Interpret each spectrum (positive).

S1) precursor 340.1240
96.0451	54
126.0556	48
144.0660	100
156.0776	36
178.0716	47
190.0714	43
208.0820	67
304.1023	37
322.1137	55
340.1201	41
Likely formula C12H21NO10 ([M+H]+, ion C12H22NO10+). (p = 0.86). RT 1.5 min.
Annotated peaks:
m/z 96.0451 C5H6NO+
m/z 126.0556 C6H8NO2+
m/z 144.0660 C6H10NO3+
m/z 178.0716 C6H12NO5+
m/z 190.0714 C7H12NO5+
m/z 208.0820 C7H14NO6+
m/z 322.1137 C12H20NO9+ loss of H2O

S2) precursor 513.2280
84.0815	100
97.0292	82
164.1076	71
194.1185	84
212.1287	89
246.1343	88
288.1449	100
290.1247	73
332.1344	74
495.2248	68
By mass alone: 164.1076 C10H14NO+, 97.0292 C5H5O2+, 84.0815 C5H10N+. Ranked ion formulas (unconfirmed): C20H37N2O13+ (87% of fragment height). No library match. RT 1.6 min.

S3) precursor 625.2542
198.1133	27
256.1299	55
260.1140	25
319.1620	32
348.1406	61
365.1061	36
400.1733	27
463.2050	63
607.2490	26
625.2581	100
Losses from the precursor: C6H10O5 to 463.2050. No confident formula. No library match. RT 1.5 min.

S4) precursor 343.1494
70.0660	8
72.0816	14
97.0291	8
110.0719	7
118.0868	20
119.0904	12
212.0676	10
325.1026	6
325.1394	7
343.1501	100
Losses from the precursor: H2O to 325.1394. By mass alone: 118.0868 C5H12NO2+, 110.0719 C5H8N3+, 97.0291 C5H5O2+, 72.0816 C4H10N+, 70.0660 C4H8N+. No confident formula. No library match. RT 1.7 min.

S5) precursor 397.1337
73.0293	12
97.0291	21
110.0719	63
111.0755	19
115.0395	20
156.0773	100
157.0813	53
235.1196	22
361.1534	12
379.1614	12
Losses from the precursor: C12H20O10 to 73.0293. By mass alone: 156.0773 C6H10N3O2+, 115.0395 C5H7O3+, 110.0719 C5H8N3+, 97.0291 C5H5O2+, 73.0293 C3H5O2+. No confident formula. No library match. RT 1.7 min.

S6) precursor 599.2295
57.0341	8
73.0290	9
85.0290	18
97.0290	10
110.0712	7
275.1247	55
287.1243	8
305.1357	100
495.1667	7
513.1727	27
Losses from the precursor: C12H20O10 to 275.1247. By mass alone: 110.0712 C5H8N3+, 97.0290 C5H5O2+, 85.0290 C4H5O2+, 73.0290 C3H5O2+, 57.0341 C3H5O+. No confident formula. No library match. RT 1.8 min.

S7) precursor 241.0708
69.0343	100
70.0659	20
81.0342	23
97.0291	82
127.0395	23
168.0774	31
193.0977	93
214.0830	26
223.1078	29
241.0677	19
By mass alone: 168.0774 C7H10N3O2+, 127.0395 C6H7O3+, 97.0291 C5H5O2+, 81.0342 C5H5O+, 70.0659 C4H8N+, 69.0343 C4H5O+. No confident formula. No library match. RT 1.6 min.

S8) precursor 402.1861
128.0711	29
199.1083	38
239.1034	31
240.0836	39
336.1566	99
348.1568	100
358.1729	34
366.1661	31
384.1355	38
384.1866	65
Losses from the precursor: 2 H2O to 366.1661, 3 H2O to 348.1568, C8H13NO5 to 199.1083. By mass alone: 128.0711 C6H10NO2+. No confident formula. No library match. RT 1.7 min.

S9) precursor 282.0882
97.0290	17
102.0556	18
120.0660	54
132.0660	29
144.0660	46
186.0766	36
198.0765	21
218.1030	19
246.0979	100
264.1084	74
By mass alone: 144.0660 C6H10NO3+, 102.0556 C4H8NO2+, 97.0290 C5H5O2+. No confident formula. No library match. RT 1.5 min.

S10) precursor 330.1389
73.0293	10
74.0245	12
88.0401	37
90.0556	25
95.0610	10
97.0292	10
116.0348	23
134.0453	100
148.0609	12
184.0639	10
By mass alone: 116.0348 C4H6NO3+, 97.0292 C5H5O2+, 95.0610 C5H7N2+, 90.0556 C3H8NO2+, 88.0401 C3H6NO2+, 74.0245 C2H4NO2+, 73.0293 C3H5O2+. No confident formula. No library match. RT 1.5 min.

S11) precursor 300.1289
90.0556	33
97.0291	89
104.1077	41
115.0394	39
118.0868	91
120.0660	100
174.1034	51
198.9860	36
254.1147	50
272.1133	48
Ion formula probably C10H22NO9+. This ion alone may not settle the call. (p = 0.86). RT 1.5 min.
Annotated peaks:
m/z 90.0556 C3H8NO2+
m/z 97.0291 C5H5O2+
m/z 104.1077 C5H14NO+
m/z 115.0394 C5H7O3+
m/z 118.0868 C5H12NO2+
m/z 120.0660 C4H10NO3+

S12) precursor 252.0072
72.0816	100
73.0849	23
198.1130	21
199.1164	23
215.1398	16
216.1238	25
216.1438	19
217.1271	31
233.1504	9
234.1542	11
No confident formula. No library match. RT 1.3 min.

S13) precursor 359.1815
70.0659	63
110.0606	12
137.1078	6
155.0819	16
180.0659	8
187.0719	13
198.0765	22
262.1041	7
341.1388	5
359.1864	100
Ranked ion formulas (unconfirmed): C16H27N2O7+ (81% of fragment height). Top candidate: [M+H]+ of C16H26N2O7. If C16H27N2O7+: fragments: 198.0765 C9H12NO4+, 187.0719 C7H11N2O4+, 180.0659 C9H10NO3+, 155.0819 C7H11N2O2+, 137.1078 C8H13N2+, 110.0606 C6H8NO+, 70.0659 C4H8N+. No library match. RT 1.7 min.

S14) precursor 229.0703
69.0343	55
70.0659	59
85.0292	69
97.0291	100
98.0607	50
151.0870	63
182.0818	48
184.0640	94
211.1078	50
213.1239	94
Losses from the precursor: C5H8O4 to 97.0291. By mass alone: 98.0607 C5H8NO+, 97.0291 C5H5O2+, 85.0292 C4H5O2+, 70.0659 C4H8N+, 69.0343 C4H5O+. No confident formula. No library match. RT 1.5 min.

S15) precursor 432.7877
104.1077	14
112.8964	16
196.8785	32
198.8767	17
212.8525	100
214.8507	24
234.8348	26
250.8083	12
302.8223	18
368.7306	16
Reads as inorganic or metal-containing ion. (p = 0.80). RT 1.4 min.

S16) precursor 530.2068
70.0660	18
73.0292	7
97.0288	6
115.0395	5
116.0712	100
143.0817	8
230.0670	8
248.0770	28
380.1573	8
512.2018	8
By mass alone: 143.0817 C6H11N2O2+, 116.0712 C5H10NO2+, 115.0395 C5H7O3+, 97.0288 C5H5O2+, 73.0292 C3H5O2+, 70.0660 C4H8N+. Ranked ion formulas (unconfirmed): C25H32N5O6S+ (92% of fragment height). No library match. RT 1.6 min.

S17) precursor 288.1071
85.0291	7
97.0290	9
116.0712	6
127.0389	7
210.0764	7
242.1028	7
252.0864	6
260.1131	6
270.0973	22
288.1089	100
Ion formula probably C12H18NO7+. (p = 0.85). RT 1.5 min.
Annotated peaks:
m/z 85.0291 C4H5O2+
m/z 97.0290 C5H5O2+
m/z 116.0712 C5H10NO2+
m/z 127.0389 C6H7O3+
m/z 210.0764 C10H12NO4+ loss of C2H6O3
m/z 242.1028 C11H16NO5+ loss of CH2O2
m/z 260.1131 C11H18NO6+ loss of CO
m/z 288.1089 precursor

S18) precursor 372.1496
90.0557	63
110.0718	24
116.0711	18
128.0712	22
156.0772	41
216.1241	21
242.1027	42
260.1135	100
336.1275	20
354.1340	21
By mass alone: 156.0772 C6H10N3O2+, 128.0712 C6H10NO2+, 116.0711 C5H10NO2+, 110.0718 C5H8N3+, 90.0557 C3H8NO2+. No confident formula. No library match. RT 1.5 min.

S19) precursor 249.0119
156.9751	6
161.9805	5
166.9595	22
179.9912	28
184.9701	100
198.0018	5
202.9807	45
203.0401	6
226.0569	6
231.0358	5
Reads as inorganic or metal-containing ion. (p = 0.80). RT 1.3 min.

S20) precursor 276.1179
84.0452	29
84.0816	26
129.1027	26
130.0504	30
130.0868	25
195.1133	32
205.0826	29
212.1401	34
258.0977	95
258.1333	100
By mass alone: 130.0868 C6H12NO2+, 130.0504 C5H8NO3+, 129.1027 C6H13N2O+, 84.0816 C5H10N+, 84.0452 C4H6NO+. No confident formula. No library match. RT 1.6 min.

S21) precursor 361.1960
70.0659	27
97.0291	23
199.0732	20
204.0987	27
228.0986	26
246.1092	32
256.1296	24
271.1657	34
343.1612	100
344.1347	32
By mass alone: 97.0291 C5H5O2+, 70.0659 C4H8N+. No confident formula. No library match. RT 1.7 min.

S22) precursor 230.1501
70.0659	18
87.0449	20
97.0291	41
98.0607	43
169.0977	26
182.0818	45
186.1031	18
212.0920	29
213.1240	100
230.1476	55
Ion formula probably C10H20N3O3+. (p = 0.80). RT 1.6 min.
Annotated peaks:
m/z 70.0659 C4H8N+
m/z 87.0449 C4H7O2+
m/z 97.0291 C5H5O2+
m/z 98.0607 C5H8NO+
m/z 169.0977 C8H13N2O2+ loss of C2H7NO
m/z 213.1240 C10H17N2O3+ loss of NH3

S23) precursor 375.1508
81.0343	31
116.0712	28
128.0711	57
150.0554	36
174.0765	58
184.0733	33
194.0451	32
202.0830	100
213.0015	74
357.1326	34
By mass alone: 128.0711 C6H10NO2+, 116.0712 C5H10NO2+, 81.0343 C5H5O+. No confident formula. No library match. RT 1.6 min.

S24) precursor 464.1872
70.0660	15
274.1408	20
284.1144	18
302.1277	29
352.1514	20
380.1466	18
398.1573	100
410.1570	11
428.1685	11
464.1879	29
Losses from the precursor: 2 H2O to 428.1685, 3 H2O to 410.1570. Ranked ion formulas (unconfirmed): C18H30N3O11+ (96% of fragment height). Top candidate: [M+H]+ of C18H29N3O11. If C18H30N3O11+: assigned ions: 428.1685 C18H26N3O9+, 410.1570 C18H24N3O8+, 398.1573 C17H24N3O8+, 380.1466 C17H22N3O7+, 352.1514 C16H22N3O6+, 284.1144 C13H18NO6+, 274.1408 C11H20N3O5+, 70.0660 C4H8N+. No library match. RT 1.7 min.

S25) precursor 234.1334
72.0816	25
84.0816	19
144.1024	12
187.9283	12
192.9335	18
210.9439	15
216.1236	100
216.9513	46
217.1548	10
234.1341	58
Likely formula C10H19NO5 ([M+H]+, ion C10H20NO5+). (p = 0.74). RT 1.3 min.
Annotated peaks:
m/z 72.0816 C4H10N+
m/z 84.0816 C5H10N+
m/z 144.1024 C7H14NO2+ loss of C3H6O3
m/z 216.1236 C10H18NO4+ loss of H2O
m/z 234.1341 precursor

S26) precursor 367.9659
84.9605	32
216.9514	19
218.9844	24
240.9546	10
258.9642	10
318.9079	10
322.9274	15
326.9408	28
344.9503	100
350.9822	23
Reads as inorganic or metal-containing ion. (p = 0.65). RT 1.3 min.

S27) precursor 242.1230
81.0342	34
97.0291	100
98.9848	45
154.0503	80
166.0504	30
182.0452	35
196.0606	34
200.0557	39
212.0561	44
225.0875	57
Ion formula probably C8H20NO7+. This ion alone may not settle the call. (p = 0.63). RT 1.5 min.
Annotated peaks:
m/z 81.0342 C5H5O+
m/z 97.0291 C5H5O2+
m/z 154.0503 C7H8NO3+ loss of CH12O4

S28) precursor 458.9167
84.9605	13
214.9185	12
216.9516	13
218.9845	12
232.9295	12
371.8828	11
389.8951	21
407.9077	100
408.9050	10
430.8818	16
Reads as inorganic or metal-containing ion. (p = 0.65). RT 1.3 min.

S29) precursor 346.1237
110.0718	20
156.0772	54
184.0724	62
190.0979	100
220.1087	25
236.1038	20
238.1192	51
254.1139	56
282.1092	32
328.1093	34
Losses from the precursor: CH2O2 + H2O to 282.1092, C6H10O5 to 184.0724. Ranked ion formulas (unconfirmed): C13H20N3O8+ (89% of fragment height). Top candidate: [M+H]+ of C13H19N3O8. If C13H20N3O8+: fragment formulas: 282.1092 C12H16N3O5+, 254.1139 C11H16N3O4+, 238.1192 C11H16N3O3+, 236.1038 C11H14N3O3+, 220.1087 C11H14N3O2+, 190.0979 C10H12N3O+, 184.0724 C7H10N3O3+, 156.0772 C6H10N3O2+, 110.0718 C5H8N3+. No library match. RT 1.5 min.

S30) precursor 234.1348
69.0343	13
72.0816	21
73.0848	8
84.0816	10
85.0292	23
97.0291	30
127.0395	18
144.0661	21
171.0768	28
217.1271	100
Losses from the precursor: C6H10O5 to 72.0816. By mass alone: 144.0661 C6H10NO3+, 85.0292 C4H5O2+, 84.0816 C5H10N+, 72.0816 C4H10N+, 69.0343 C4H5O+. No confident formula. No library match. RT 1.7 min.

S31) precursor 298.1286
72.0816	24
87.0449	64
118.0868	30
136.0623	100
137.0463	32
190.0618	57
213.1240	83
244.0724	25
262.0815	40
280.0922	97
By mass alone: 137.0463 C5H5N4O+, 136.0623 C5H6N5+, 118.0868 C5H12NO2+, 87.0449 C4H7O2+, 72.0816 C4H10N+. No confident formula. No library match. RT 1.7 min.

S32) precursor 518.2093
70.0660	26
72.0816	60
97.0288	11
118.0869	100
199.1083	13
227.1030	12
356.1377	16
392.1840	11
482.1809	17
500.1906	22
By mass alone: 118.0869 C5H12NO2+, 97.0288 C5H5O2+, 72.0816 C4H10N+, 70.0660 C4H8N+. No confident formula. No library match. RT 1.7 min.

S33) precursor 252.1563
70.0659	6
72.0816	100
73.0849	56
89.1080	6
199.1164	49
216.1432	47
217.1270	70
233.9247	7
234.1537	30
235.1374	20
By mass alone: 89.1080 C4H13N2+, 72.0816 C4H10N+, 70.0659 C4H8N+. No confident formula. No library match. RT 1.3 min.

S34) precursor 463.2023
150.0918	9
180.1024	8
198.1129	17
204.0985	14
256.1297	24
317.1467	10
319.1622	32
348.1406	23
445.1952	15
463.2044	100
Ion formula probably C18H31N4O10+. This ion alone may not settle the call. (p = 0.81). RT 1.5 min.
Annotated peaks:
m/z 150.0918 C9H12NO+
m/z 180.1024 C10H14NO2+
m/z 198.1129 C10H16NO3+
m/z 204.0985 C7H14N3O4+
m/z 256.1297 C11H18N3O4+
m/z 317.1467 C12H21N4O6+
m/z 319.1622 C12H23N4O6+
m/z 348.1406 C13H22N3O8+
m/z 445.1952 C18H29N4O9+ loss of H2O
m/z 463.2044 precursor

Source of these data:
Source given for the study: cereal vinegar sediment (food)
Acquired on: Q Exactive HF-X
Study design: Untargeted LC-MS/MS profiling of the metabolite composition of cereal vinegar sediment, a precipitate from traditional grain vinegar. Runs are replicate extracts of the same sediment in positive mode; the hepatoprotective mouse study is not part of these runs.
This injection: method: positive mode, HSS T3, Q Exactive HF-X; material: cereal vinegar sediment; extract: 80% methanol
Project: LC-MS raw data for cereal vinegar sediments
Tags: cereal vinegar sediment, LC-MS
